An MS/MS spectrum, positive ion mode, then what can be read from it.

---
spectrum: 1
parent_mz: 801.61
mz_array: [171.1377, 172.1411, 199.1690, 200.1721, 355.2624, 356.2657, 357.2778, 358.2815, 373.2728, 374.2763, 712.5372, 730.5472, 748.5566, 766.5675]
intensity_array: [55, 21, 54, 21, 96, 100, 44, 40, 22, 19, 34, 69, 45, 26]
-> Fragments with one fitting formula: 171.1377 C10H19O2+. Retention 495 s.

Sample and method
Organism: Homo sapiens
Acquired on: Q Exactive
Material: feces
Method: Q Exactive
Dataset: AMG SeedGrant
Keywords: fecal, American gut, uk gut
